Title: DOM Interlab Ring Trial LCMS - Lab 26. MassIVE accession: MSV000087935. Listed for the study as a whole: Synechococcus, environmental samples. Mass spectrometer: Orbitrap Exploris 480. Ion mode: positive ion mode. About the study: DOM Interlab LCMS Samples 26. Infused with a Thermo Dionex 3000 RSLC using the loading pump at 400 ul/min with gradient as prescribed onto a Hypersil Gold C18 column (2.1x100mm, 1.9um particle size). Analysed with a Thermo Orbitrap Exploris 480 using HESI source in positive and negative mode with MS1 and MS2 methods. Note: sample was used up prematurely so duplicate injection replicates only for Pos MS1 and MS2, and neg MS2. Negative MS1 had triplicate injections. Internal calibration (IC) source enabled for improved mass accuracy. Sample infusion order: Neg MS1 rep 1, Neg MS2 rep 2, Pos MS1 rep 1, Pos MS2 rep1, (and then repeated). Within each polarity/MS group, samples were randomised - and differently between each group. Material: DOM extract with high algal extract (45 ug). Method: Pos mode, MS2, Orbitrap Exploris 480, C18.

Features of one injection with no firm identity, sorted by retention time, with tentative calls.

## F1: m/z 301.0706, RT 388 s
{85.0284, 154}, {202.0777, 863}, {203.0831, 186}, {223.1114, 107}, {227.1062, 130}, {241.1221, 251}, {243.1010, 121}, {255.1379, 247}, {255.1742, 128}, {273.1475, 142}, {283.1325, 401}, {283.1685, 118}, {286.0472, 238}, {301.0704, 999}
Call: Ion formula probably C16H13O6+. This scan alone may not settle the call.

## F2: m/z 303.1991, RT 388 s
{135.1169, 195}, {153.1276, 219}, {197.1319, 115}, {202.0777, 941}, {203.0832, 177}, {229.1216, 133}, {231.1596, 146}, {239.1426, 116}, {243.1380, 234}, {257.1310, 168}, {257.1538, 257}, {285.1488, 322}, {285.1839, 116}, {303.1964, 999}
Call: By mass alone: 153.1276 C10H17O+. Formula: undetermined. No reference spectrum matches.

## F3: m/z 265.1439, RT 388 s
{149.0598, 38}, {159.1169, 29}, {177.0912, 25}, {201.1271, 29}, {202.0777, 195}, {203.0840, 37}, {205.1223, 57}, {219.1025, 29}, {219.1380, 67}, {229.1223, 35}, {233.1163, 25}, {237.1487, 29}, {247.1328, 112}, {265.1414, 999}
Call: Neutral losses: H2O to 247.1328, 2 H2O to 229.1223, CH2O2 to 219.1380, C2H4O2 to 205.1223. By mass alone: 159.1169 C12H15+. Formula: undetermined. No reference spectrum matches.

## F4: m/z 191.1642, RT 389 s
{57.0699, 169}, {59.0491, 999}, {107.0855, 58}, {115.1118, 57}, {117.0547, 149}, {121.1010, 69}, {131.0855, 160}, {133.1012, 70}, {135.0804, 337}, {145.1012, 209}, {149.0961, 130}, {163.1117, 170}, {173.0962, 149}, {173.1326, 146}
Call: C10H23O3+; most likely C10H22O3 as [M+H]+. No structure assigned.

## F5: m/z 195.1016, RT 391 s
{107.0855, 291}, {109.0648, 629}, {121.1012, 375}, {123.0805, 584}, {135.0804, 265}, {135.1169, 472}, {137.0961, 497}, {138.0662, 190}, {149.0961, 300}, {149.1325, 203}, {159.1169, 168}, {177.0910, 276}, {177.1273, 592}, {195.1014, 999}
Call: C11H15O3+; most likely C11H14O3 as [M+H]+. No structure assigned. (p = 0.87).
Peak assignments: 107.0855 C8H11+ loss of C3H4O3; 109.0648 C7H9O+ loss of C4H6O2; 135.0804 C9H11O+ loss of C2H4O2; 137.0961 C9H13O+ loss of C2H2O2; 149.0961 C10H13O+ loss of CH2O2; 177.0910 C11H13O2+ loss of H2O; 195.1014 precursor

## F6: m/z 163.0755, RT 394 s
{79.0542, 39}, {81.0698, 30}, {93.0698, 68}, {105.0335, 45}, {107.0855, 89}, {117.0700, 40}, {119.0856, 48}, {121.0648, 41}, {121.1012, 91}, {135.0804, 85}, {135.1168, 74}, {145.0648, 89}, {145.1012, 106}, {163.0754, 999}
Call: Ion formula C10H11O2+; adduct and structure open. (p = 1.00).
Peak assignments: 79.0542 C6H7+ loss of C4H4O2; 81.0698 C6H9+ loss of C4H2O2; 93.0698 C7H9+ loss of C3H2O2; 105.0335 C7H5O+ loss of C3H6O; 107.0855 C8H11+ loss of C2O2; 117.0700 C9H9+ loss of CH2O2; 119.0856 C9H11+ loss of CO2; 121.0648 C8H9O+ loss of C2H2O; 135.0804 C9H11O+ loss of CO; 145.0648 C10H9O+ loss of H2O; 163.0754 precursor

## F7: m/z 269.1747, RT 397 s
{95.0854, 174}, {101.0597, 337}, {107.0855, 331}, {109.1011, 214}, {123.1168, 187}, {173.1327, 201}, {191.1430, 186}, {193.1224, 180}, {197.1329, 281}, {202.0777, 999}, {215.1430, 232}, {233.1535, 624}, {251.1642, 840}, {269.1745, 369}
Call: Ion formula C15H25O4+; adduct and structure open. (p = 1.00).
Peak assignments: 95.0854 C7H11+; 101.0597 C5H9O2+; 107.0855 C8H11+; 109.1011 C8H13+; 123.1168 C9H15+; 173.1327 C13H17+ loss of C2H8O4; 191.1430 C13H19O+ loss of C2H6O3; 193.1224 C12H17O2+ loss of C3H8O2; 197.1329 C15H17+ loss of H8O4; 215.1430 C15H19O+ loss of 3 H2O; 233.1535 C15H21O2+ loss of 2 H2O; 251.1642 C15H23O3+ loss of H2O; 269.1745 precursor

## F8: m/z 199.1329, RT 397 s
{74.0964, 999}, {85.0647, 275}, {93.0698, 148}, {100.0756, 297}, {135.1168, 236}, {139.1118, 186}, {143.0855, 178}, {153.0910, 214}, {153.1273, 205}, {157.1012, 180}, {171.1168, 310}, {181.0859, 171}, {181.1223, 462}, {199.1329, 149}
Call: Ion formula C11H19O3+; adduct and structure open.

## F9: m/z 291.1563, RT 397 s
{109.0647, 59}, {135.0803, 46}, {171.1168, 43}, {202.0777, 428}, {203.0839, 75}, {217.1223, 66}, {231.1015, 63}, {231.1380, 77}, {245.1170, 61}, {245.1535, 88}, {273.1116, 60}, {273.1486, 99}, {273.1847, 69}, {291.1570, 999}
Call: Ion formula C15H24NaO4+; adduct and structure open. This ion alone may not settle the call.

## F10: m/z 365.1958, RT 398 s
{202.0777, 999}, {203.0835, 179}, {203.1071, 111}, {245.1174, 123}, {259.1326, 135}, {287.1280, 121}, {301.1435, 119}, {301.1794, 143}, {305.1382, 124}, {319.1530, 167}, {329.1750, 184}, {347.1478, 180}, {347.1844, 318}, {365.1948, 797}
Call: Likely metal adduct ion. (p = 0.52)

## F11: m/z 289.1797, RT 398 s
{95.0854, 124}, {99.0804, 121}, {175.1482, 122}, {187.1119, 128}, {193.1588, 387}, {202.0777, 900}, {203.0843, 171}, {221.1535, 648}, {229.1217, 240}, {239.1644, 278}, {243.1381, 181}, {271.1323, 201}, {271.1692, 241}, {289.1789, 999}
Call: Ion formula C18H25O3+; adduct and structure open. (p = 0.96).
Peak assignments: 95.0854 C7H11+; 99.0804 C6H11O+; 175.1482 C13H19+; 187.1119 C13H15O+; 193.1588 C13H21O+ loss of C5H4O2; 221.1535 C14H21O2+ loss of C4H4O; 229.1217 C15H17O2+ loss of C3H8O; 239.1644 C14H23O3+ loss of C4H2; 243.1381 C16H19O2+ loss of C2H6O; 271.1692 C18H23O2+ loss of H2O; 289.1789 precursor

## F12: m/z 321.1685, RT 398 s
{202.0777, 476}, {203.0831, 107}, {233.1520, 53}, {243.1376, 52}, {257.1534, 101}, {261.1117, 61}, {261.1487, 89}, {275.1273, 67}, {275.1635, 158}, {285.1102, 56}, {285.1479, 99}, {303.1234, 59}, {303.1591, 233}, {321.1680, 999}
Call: Neutral losses: H2O to 303.1591, 2 H2O to 285.1479, CH2O2 to 275.1635, CH2O2 + H2O to 257.1534. Formula: undetermined. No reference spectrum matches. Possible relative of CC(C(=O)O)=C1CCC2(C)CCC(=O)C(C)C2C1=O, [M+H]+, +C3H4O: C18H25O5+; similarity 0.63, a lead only.

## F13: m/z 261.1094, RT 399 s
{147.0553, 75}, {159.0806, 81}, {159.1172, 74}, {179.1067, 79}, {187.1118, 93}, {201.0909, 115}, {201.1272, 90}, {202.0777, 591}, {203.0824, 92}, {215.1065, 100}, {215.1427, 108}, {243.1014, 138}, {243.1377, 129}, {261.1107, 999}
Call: Ion formula probably C13H18NaO4+. This ion alone may not settle the call.

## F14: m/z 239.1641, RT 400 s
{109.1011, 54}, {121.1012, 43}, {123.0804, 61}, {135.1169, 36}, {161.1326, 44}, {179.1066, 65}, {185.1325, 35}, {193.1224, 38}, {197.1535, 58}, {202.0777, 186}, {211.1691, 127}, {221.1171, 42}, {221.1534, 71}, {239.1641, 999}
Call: Ion formula C14H23O3+; adduct and structure open. (p = 1.00).
Peak assignments: 109.1011 C8H13+; 135.1169 C10H15+; 161.1326 C12H17+ loss of C2H6O3; 179.1066 C11H15O2+ loss of C3H8O; 185.1325 C14H17+ loss of 3 H2O; 193.1224 C12H17O2+ loss of C2H6O; 197.1535 C12H21O2+ loss of C2H2O; 211.1691 C13H23O2+ loss of CO; 221.1534 C14H21O2+ loss of H2O; 239.1641 precursor

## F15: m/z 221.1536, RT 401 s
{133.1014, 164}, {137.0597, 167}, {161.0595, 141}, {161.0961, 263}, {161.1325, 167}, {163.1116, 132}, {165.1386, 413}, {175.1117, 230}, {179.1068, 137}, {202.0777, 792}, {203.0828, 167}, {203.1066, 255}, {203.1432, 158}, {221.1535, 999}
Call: Ion formula C14H21O2+; adduct and structure open. (p = 1.00).
Peak assignments: 133.1014 C10H13+ loss of C4H8O2; 137.0597 C8H9O2+ loss of C6H12; 161.0961 C11H13O+ loss of C3H8O; 161.1325 C12H17+ loss of C2H4O2; 163.1116 C11H15O+ loss of C3H6O; 175.1117 C12H15O+ loss of C2H6O; 179.1068 C11H15O2+ loss of C3H6; 203.1432 C14H19O+ loss of H2O; 221.1535 precursor

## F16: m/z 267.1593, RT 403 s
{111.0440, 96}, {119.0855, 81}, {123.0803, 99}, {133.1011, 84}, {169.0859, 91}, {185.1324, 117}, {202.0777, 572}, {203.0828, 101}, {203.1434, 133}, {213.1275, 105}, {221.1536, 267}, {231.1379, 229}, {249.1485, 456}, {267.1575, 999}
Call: C15H23O4+; most likely C15H22O4 as [M+H]+. No structure assigned. (p = 0.71).
Peak assignments: 111.0440 C6H7O2+; 119.0855 C9H11+; 133.1011 C10H13+; 169.0859 C9H13O3+ loss of C6H10O; 185.1324 C14H17+ loss of CH6O4; 203.1434 C14H19O+ loss of CH2O2 + H2O; 213.1275 C15H17O+ loss of 3 H2O; 221.1536 C14H21O2+ loss of CH2O2; 231.1379 C15H19O2+ loss of 2 H2O; 249.1485 C15H21O3+ loss of H2O; 267.1575 precursor
Candidates for C15H22O4 [M+H]+, with the chance of each: CC1=COC2OC3(C)CCC4C(C)CCC1C24OO3: 8%; Deoxyartemisinin, CC1CCC2C(C)C(=O)OC3OC4(C)CCC1C32O4: 4%; none of these: 88%

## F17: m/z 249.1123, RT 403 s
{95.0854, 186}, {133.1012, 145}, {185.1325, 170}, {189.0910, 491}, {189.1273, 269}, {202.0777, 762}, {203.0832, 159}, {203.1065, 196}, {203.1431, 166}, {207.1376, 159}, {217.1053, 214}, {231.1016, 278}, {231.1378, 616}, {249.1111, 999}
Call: Ion formula probably C14H17O4+. (p = 0.57).
Peak assignments: 95.0854 C7H11+; 133.1012 C10H13+; 189.0910 C12H13O2+ loss of C2H4O2; 203.1065 C13H15O2+ loss of CH2O2; 231.1016 C14H15O3+ loss of H2O; 249.1111 precursor
Candidates for C14H16O4 [M+H]+, with the chance of each: Dykellic acid, C=C1C=C(CCC(=O)O)C(=O)OC1C=CC=CC: 10%; Gelastatin B, CC=CC=CC=C1C=C(CCC(=O)O)C(=O)OC1: 3%; none of these: 87%

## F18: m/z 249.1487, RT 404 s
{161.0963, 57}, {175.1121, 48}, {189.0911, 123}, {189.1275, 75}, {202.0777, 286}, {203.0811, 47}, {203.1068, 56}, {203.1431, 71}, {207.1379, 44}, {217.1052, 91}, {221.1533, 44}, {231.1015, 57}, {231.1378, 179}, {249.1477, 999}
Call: C15H21O3+; most likely C15H20O3 as [M+H]+. No structure assigned. (p = 0.84).
Peak assignments: 161.0963 C11H13O+ loss of C4H8O2; 175.1121 C12H15O+ loss of C3H6O2; 189.0911 C12H13O2+ loss of C3H8O; 189.1275 C13H17O+ loss of C2H4O2; 203.1068 C13H15O2+ loss of C2H6O; 203.1431 C14H19O+ loss of CH2O2; 207.1379 C13H19O2+ loss of C2H2O; 221.1533 C14H21O2+ loss of CO; 231.1378 C15H19O2+ loss of H2O; 249.1477 precursor

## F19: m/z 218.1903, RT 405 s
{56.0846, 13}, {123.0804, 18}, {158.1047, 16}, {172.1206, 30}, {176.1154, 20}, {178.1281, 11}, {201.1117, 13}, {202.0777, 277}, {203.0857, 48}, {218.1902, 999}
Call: Ion formula C15H24N+; adduct and structure open. This ion alone may not settle the call.

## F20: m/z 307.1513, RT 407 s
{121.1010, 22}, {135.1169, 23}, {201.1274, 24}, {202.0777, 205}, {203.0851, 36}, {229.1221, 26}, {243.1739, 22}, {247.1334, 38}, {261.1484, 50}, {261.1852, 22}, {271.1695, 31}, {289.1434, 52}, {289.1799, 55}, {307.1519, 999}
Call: Ion formula C15H24NaO5+; adduct and structure open. This ion alone may not settle the call.

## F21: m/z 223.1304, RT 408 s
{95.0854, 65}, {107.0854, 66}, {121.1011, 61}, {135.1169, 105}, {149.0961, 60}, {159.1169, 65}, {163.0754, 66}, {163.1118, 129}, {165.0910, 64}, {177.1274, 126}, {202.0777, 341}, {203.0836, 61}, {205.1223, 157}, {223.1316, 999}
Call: C11H20NaO3+; most likely C11H20O3 as [M+Na]+. No structure assigned. This ion alone may not settle the call. (p = 0.83).
Peak assignments: 95.0854 C7H11+; 107.0854 C8H11+; 135.1169 C10H15+ loss of CH5NaO3; 149.0961 C10H13O+ loss of CH7NaO2; 163.1118 C11H15O+ loss of H5NaO2; 223.1316 precursor

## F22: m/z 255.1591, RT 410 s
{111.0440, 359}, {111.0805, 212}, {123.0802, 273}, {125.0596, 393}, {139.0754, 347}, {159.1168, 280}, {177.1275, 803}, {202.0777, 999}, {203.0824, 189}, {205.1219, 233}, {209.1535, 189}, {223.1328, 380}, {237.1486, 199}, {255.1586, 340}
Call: C14H23O4+; most likely C14H22O4 as [M+H]+. No structure assigned. (p = 0.86).
Peak assignments: 111.0440 C6H7O2+; 111.0805 C7H11O+; 125.0596 C7H9O2+; 139.0754 C8H11O2+; 159.1168 C12H15+ loss of C2H8O4; 177.1275 C12H17O+ loss of C2H6O3; 205.1219 C13H17O2+ loss of CH6O2; 209.1535 C13H21O2+ loss of CH2O2; 223.1328 C13H19O3+ loss of CH4O; 237.1486 C14H21O3+ loss of H2O; 255.1586 precursor

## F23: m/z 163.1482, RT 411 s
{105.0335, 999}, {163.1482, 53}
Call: Ion formula C12H19+; adduct and structure open. This scan alone may not settle the call. Much of the strong signal is not assigned to this ion.

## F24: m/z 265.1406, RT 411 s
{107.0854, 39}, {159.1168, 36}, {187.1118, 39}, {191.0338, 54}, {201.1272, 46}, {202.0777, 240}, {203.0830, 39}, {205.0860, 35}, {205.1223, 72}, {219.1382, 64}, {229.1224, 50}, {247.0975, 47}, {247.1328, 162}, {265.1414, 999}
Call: By mass alone: 107.0854 C8H11+. Formula: undetermined. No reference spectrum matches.

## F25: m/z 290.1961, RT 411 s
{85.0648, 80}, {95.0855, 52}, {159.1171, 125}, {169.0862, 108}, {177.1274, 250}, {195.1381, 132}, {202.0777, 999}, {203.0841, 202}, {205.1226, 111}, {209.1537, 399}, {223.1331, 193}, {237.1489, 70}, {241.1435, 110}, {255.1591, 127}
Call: Ion formula probably C14H28NO5+. (p = 0.56).
Peak assignments: 85.0648 C5H9O+; 95.0855 C7H11+; 159.1171 C12H15+; 177.1274 C12H17O+; 195.1381 C12H19O2+ loss of C2H9NO3; 205.1226 C13H17O2+ loss of CH11NO3; 209.1537 C13H21O2+ loss of CH7NO3; 223.1331 C13H19O3+ loss of CH9NO2; 237.1489 C14H21O3+ loss of 2 H2O + NH3; 241.1435 C13H21O4+ loss of CH7NO; 255.1591 C14H23O4+ loss of H2O + NH3

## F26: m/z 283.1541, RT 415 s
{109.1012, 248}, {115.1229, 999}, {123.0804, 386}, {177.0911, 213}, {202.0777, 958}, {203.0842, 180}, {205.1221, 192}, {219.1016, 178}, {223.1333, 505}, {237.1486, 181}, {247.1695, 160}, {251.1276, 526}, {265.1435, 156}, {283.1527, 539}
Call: Ion formula probably C15H23O5+. (p = 0.86).
Peak assignments: 109.1012 C8H13+; 177.0911 C11H13O2+; 205.1221 C13H17O2+ loss of C2H6O3; 219.1016 C13H15O3+ loss of C2H8O2; 223.1333 C13H19O3+ loss of C2H4O2; 237.1486 C14H21O3+ loss of CH2O2; 251.1276 C14H19O4+ loss of CH4O; 265.1435 C15H21O4+ loss of H2O; 283.1527 precursor

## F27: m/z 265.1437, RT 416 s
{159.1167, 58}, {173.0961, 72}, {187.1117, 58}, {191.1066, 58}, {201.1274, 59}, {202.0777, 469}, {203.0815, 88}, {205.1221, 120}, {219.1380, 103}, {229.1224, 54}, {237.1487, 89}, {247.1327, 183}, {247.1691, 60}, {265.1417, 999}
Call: Neutral losses: H2O to 247.1327, CO to 237.1487, CH2O2 to 219.1380, C2H4O2 to 205.1221. By mass alone: 159.1167 C12H15+. Formula: undetermined. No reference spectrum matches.

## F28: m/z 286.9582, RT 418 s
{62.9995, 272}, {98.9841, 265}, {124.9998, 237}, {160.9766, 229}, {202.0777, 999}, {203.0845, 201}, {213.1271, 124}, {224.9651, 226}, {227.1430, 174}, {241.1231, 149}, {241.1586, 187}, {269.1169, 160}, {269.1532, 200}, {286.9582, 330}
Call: Formula: undetermined. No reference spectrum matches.

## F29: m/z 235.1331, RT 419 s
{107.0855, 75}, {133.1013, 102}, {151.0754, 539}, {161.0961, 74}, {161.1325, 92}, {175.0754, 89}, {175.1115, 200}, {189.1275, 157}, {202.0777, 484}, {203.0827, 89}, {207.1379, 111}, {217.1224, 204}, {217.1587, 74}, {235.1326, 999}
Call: C14H19O3+; most likely C14H18O3 as [M+H]+. No structure assigned. (p = 0.83).
Peak assignments: 107.0855 C8H11+; 133.1013 C10H13+; 151.0754 C9H11O2+ loss of C5H8O; 161.0961 C11H13O+ loss of C3H6O2; 161.1325 C12H17+ loss of C2H2O3; 175.0754 C11H11O2+ loss of C3H8O; 175.1115 C12H15O+ loss of C2H4O2; 189.1275 C13H17O+ loss of CH2O2; 207.1379 C13H19O2+ loss of CO; 217.1224 C14H17O2+ loss of H2O; 235.1326 precursor
